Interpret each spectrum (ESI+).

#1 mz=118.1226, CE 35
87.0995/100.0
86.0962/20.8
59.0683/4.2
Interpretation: Best ion formula, uncertain: C6H16NO+. Much of the strong signal is not assigned to this ion. RT = 8.3 min

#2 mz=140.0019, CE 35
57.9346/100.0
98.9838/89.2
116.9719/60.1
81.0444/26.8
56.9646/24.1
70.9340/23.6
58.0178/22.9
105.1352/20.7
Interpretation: Likely inorganic or metal-containing ion. RT = 8.3 min

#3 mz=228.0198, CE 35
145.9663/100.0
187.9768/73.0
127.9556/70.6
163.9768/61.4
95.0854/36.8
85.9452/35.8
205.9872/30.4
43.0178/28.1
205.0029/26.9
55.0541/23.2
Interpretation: Likely inorganic or metal-containing ion. This scan alone may not settle the call. RT = 8.3 min

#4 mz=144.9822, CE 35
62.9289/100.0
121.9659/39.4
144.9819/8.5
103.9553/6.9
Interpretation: Likely inorganic or metal-containing ion. RT = 8.3 min

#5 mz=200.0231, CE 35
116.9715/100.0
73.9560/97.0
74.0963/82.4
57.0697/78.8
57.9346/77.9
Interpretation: Likely inorganic or metal-containing ion. RT = 8.3 min

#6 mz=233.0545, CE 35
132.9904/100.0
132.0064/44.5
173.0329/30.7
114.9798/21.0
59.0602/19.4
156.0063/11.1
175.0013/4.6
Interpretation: Neutral losses: C2H4O2 to 173.0329. By mass alone: 59.0602 C2H7N2+. RT = 8.3 min

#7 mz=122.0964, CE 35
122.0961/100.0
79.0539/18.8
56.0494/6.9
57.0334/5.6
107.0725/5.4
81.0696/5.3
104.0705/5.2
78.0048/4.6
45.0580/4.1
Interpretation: Ion C8H12N+, likely [M+H]+ of C8H11N; structure open. RT = 8.3 min.
Annotated peaks: 56.0494: C3H6N+ (loss of C5H6) | 79.0539: C6H7+ (loss of C2H5N) | 81.0696: C6H9+ (loss of C2H3N) | 107.0725: C7H9N+• | 122.0961: C8H12N+ (precursor)
Structure candidates for C8H11N [M+H]+, most likely first: 2,4,6-Trimethylpyridine, Cc1cc(C)nc(C)c1: 0.41 | 2,6-Xylidine, Cc1cccc(C)c1N: 0.13 | none of these: 0.46

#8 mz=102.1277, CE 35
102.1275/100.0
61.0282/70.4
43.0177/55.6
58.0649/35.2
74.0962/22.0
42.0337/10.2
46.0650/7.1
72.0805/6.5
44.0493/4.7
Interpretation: Composition C6H16N+; not identified further. RT = 8.3 min

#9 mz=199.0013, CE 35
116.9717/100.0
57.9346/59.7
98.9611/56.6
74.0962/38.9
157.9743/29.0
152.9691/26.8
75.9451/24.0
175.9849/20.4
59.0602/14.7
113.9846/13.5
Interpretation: Likely inorganic or metal-containing ion. RT = 8.3 min

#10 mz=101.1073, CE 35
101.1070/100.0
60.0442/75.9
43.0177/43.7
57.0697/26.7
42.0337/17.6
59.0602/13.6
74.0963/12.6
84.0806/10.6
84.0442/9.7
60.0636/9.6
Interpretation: Ion C5H13N2+, likely [M+H]+ of C5H12N2; structure open. RT = 8.3 min

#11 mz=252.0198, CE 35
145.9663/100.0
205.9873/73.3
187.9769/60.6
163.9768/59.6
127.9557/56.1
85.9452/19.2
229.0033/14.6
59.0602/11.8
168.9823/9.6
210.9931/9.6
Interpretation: Likely inorganic or metal-containing ion. RT = 8.3 min

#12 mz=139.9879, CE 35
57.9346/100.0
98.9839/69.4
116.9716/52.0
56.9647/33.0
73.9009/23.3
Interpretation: Likely inorganic or metal-containing ion. The spectrum may be mixed. RT = 8.3 min

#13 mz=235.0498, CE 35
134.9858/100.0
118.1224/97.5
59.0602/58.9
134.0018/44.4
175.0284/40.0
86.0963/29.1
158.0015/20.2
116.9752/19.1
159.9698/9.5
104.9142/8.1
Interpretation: Neutral losses: C2H4O2 to 175.0284. By mass alone: 59.0602 C2H7N2+. RT = 8.3 min

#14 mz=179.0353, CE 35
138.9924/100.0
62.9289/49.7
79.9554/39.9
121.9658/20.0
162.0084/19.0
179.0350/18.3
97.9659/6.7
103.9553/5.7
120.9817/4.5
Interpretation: Likely inorganic or metal-containing ion. RT = 8.3 min

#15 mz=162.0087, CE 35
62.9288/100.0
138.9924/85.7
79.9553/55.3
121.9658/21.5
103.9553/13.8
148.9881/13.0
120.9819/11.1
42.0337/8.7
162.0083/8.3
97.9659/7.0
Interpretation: Likely inorganic or metal-containing ion. RT = 8.3 min

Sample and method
Organism or sample type: Homo sapiens
Instrument: Thermo Orbitrap Fusion Lumos Tribrid
Run details: method: HILIC positive mode; material: CAR-T cells; treatment: rapamycin (mTOR inhibitor); health: leukemia, short-term responder to CD19 CAR T therapy; outcome: Short term responders
Title: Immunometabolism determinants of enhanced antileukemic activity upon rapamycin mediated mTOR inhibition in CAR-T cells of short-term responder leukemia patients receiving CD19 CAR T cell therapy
